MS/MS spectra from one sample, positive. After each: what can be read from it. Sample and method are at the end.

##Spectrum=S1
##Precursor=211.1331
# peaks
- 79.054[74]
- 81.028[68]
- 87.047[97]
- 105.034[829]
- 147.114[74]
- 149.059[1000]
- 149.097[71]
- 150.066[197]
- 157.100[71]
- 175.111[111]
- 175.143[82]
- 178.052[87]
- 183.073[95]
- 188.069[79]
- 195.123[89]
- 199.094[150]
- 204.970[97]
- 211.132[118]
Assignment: Tentative composition C12H19O3+. Eluted at 4.3 min.

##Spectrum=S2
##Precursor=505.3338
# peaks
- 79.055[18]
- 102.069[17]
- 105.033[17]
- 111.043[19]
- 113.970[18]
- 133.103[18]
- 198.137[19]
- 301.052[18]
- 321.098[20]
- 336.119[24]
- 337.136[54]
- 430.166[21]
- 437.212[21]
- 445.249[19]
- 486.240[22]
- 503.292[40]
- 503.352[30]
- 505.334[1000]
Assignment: Tentative composition C24H50NaO9+. This ion alone may not settle the call. Eluted at 4.3 min.

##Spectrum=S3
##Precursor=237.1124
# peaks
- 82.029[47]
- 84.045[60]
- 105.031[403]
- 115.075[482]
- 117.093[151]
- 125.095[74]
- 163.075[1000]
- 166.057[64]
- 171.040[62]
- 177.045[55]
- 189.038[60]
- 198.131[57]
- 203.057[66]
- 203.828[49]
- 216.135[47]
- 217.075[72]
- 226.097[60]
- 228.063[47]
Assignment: Ion C13H17O4+, likely [M+H]+ of C13H16O4; structure open. Eluted at 4.1 min.
Possible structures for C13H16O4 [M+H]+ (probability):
  CC(=O)COCC(C)OC(=O)c1ccccc1 (in silico), p=7%
  CC(=O)COC(C)COC(=O)c1ccccc1 (in silico), p=3%
  something else, p=90%
Annotated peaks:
  115.075: C6H11O2+
  163.075: C10H11O2+

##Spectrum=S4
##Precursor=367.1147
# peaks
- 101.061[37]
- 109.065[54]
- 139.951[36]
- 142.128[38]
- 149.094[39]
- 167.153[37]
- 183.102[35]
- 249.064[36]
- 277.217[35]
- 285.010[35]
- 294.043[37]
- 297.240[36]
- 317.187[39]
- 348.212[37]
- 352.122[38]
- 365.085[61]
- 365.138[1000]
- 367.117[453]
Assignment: Tentative composition C19H20NaO6+. A better scan would help confirm this. Some main peaks are unassigned, so the spectrum may be mixed. Eluted at 4.3 min.

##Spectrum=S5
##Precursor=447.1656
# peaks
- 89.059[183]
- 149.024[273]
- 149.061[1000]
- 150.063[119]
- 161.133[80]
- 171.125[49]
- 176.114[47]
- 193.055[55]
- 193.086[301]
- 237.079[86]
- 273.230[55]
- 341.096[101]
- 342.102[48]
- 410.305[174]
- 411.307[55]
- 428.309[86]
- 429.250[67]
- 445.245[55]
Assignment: Tentative composition C23H27O9+. A better scan would help confirm this. Eluted at 4.4 min.

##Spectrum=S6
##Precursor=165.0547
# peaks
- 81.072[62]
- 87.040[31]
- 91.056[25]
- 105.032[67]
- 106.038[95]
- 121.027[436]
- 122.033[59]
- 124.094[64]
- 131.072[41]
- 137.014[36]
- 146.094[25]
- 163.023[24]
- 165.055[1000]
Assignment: Composition C9H9O3+; not identified further. A better scan would help confirm this. Eluted at 4.4 min.
Annotated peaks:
  105.032: C7H5O+
  121.027: C7H5O2+
  165.055: C9H9O3+ (precursor)

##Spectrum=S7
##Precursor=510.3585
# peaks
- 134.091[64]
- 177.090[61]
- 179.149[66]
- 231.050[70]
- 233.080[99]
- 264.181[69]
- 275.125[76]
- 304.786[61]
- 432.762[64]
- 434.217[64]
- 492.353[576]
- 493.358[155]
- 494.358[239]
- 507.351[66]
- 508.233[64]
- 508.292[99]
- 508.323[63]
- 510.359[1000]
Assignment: Tentative composition C32H48NO4+. A better scan would help confirm this. Eluted at 4.4 min.

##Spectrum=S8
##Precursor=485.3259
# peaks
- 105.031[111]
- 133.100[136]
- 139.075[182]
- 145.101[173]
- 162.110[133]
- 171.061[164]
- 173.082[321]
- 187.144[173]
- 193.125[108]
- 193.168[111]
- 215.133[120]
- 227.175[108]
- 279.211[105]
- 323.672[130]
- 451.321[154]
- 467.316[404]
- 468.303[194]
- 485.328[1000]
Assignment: Composition C30H45O5+; not identified further. Eluted at 4.4 min.

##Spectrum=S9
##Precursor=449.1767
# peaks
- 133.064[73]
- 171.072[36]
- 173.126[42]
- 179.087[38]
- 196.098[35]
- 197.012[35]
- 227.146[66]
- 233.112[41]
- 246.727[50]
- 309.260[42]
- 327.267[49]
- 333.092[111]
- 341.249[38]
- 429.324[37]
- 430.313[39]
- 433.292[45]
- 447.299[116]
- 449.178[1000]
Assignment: Tentative composition C21H30NaO9+. A better scan would help confirm this. Eluted at 4.4 min.

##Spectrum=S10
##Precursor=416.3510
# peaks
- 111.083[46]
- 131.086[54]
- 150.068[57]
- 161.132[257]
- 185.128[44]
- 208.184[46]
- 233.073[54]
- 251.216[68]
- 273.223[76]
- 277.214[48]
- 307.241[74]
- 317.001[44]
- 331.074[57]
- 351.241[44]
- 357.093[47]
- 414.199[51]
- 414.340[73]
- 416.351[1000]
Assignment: Tentative composition C27H46NO2+. A better scan would help confirm this. Eluted at 4.3 min.

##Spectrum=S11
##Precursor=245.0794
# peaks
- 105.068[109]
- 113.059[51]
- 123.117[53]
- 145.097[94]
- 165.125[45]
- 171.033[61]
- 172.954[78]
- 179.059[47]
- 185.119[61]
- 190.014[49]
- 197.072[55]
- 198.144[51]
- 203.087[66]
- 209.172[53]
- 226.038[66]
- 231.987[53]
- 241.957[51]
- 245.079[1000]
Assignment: Tentative composition C12H14NaO4+. A better scan would help confirm this. Eluted at 4.5 min.

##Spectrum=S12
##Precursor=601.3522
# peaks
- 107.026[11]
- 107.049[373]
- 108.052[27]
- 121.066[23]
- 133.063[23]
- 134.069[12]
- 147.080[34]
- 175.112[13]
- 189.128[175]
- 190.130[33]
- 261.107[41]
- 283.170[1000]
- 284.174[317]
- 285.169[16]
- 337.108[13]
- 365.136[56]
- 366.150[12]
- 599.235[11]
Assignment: Tentative composition C38H49O6+. Eluted at 4.2 min.
Annotated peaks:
  107.049: C7H7O+
  189.128: C13H17O+
  283.170: C19H23O2+

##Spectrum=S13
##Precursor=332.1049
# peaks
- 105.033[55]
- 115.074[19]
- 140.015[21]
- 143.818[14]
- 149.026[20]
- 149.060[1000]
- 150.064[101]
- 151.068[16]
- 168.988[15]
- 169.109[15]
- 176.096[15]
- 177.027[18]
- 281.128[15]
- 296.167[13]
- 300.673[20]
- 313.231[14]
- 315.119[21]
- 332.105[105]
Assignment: Tentative composition C18H19ClNO3+. A better scan would help confirm this. Eluted at 4.4 min.
Annotated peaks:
  105.033: C7H5O+
  149.060: C9H9O2+
  332.105: C18H19ClNO3+ (precursor)

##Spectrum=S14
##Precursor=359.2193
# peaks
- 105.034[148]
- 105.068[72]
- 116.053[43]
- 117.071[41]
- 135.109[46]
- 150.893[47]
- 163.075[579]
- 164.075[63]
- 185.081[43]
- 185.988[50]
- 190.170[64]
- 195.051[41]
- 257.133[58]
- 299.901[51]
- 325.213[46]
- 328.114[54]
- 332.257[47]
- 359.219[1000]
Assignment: Tentative composition C20H32NaO4+. Eluted at 4.5 min.
Annotated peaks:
  105.034: C7H5O+
  163.075: C10H11O2+
  185.081: C9H13O4+
  359.219: C20H32NaO4+ (precursor)

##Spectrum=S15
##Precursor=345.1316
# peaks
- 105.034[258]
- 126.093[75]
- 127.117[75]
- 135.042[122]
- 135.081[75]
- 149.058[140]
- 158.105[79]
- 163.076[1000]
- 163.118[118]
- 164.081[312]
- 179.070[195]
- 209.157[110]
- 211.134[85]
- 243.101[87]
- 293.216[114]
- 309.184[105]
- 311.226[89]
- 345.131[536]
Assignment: Tentative composition C17H22NaO6+. A better scan would help confirm this. Eluted at 4.3 min.
Annotated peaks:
  105.034: C7H5O+
  135.042: C6H8NaO2+
  135.081: C9H11O+
  163.076: C10H11O2+
  179.070: C10H11O3+
  243.101: C15H15O3+
  345.131: C17H22NaO6+ (precursor)

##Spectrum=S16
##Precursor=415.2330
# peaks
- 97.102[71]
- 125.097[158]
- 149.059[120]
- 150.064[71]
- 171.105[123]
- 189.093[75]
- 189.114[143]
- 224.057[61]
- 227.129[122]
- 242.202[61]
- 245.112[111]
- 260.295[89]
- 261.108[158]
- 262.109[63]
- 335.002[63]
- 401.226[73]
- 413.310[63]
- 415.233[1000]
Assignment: Composition C21H35O8+; not identified further. A better scan would help confirm this. Eluted at 4.1 min.

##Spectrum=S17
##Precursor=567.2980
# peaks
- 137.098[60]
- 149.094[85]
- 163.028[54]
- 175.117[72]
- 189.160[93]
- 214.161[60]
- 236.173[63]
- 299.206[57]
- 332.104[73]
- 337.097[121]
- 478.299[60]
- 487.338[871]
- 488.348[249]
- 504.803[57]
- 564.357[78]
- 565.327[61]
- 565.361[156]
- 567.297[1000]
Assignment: Tentative composition C30H47O8S+. A better scan would help confirm this. Eluted at 4.4 min.

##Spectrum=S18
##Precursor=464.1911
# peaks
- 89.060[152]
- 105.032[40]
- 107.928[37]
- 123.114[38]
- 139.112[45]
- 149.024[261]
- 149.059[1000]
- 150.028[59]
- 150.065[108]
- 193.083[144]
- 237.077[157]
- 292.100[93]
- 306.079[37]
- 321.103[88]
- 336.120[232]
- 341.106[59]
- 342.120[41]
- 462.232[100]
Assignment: Ion C23H30NO9+, likely [M+NH4]+ of C23H26O9; structure open. A better scan would help confirm this. Eluted at 4.4 min.
Annotated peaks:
  89.060: C4H9O2+
  139.112: C9H15O+
  149.024: C8H5O3+
  149.059: C9H9O2+
  237.077: C12H13O5+
  336.120: C17H20O7+•

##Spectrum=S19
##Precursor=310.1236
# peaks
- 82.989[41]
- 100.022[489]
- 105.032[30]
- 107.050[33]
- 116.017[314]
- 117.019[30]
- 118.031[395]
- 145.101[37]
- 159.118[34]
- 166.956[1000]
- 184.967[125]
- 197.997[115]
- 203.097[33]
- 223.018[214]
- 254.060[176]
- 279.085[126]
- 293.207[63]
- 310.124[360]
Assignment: Ion C12H25NO4PS+, likely [M+H]+ of C12H24NO4PS; structure open. Eluted at 4.3 min.
Annotated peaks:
  82.989: H4O3P+
  100.022: C4H6NS+
  116.017: C4H6NOS+
  118.031: C4H8NOS+
  166.956: C3H4O4PS+
  223.018: C7H12O4PS+
  254.060: C8H17NO4PS+
  310.124: C12H25NO4PS+ (precursor)

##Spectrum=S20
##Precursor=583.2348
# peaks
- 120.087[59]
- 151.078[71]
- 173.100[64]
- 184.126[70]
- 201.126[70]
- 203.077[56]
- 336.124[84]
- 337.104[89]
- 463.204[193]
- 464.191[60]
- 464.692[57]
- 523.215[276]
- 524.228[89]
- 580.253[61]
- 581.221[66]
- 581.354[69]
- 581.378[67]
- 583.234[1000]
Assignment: Composition C26H40NaO13+; not identified further. A better scan would help confirm this. Eluted at 4.3 min.

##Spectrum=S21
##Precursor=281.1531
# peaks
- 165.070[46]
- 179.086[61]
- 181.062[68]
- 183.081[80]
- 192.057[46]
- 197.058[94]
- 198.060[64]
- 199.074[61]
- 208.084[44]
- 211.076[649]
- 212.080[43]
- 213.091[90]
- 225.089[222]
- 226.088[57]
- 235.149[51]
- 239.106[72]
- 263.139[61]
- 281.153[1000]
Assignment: Tentative composition C19H21O2+. Eluted at 4.4 min.
Possible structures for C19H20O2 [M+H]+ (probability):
  4-O-Methylhonokiol, C=CCc1ccc(O)c(-c2ccc(OC)c(CC=C)c2)c1, p=25%
  5-phenyl-3-prop-2-enyl-2-propoxybenzaldehyde, C=CCc1cc(-c2ccccc2)cc(C=O)c1OCCC, p=3%
  something else, p=72%
Annotated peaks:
  165.070: C13H9+
  179.086: C14H11+
  183.081: C13H11O+
  211.076: C14H11O2+
  213.091: C14H13O2+
  239.106: C16H15O2+
  281.153: C19H21O2+ (precursor)

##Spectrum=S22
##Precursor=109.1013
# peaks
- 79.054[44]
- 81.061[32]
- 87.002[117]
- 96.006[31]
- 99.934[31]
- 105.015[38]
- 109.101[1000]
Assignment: Tentative composition C8H13+. Eluted at 4.2 min.

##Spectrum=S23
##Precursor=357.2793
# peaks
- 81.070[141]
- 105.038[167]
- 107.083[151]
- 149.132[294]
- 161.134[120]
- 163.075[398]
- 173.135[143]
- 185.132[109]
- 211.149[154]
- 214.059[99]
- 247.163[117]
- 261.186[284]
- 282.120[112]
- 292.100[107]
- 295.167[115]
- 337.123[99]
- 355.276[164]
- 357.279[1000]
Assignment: Tentative composition C24H37O2+. Eluted at 4.3 min.

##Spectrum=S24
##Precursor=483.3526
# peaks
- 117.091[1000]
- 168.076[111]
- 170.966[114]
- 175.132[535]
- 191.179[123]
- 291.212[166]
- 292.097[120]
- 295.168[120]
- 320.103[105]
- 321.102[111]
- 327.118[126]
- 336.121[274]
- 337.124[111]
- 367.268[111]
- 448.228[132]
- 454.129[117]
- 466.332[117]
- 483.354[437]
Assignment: Likely PPG (8), CC(O)COC(C)COC(C)COC(C)COC(C)COC(C)COC(C)COC(C)CO or a close isomer (C24H50O9, [M+H]+). Eluted at 4.3 min.
Possible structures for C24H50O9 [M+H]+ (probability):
  PPG (8), CC(O)COC(C)COC(C)COC(C)COC(C)COC(C)COC(C)COC(C)CO, p=43%
  CC(O)COC(C)COC(C)COC(C)COCC(C)OCC(C)OCC(C)OCC(C)O, p=4%
  something else, p=53%
Annotated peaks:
  117.091: C6H13O2+
  175.132: C9H19O3+
  191.179: C14H23+
  367.268: C18H39O7+
  483.354: C24H51O9+ (precursor)

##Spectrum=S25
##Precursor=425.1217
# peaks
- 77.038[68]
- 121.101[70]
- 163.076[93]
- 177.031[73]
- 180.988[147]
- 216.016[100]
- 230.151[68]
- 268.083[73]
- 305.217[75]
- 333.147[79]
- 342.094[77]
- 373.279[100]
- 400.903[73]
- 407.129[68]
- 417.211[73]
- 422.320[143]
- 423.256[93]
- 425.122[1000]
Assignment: Tentative composition C21H22NaO8+. A better scan would help confirm this. Eluted at 4.4 min.

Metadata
Species: Homo sapiens
Instrument: maXis
Preparation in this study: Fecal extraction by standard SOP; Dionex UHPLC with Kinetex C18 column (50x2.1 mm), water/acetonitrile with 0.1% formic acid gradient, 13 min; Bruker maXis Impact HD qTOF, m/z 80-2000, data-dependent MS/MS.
Material: feces
Dataset: Danone fermentation study
Accession: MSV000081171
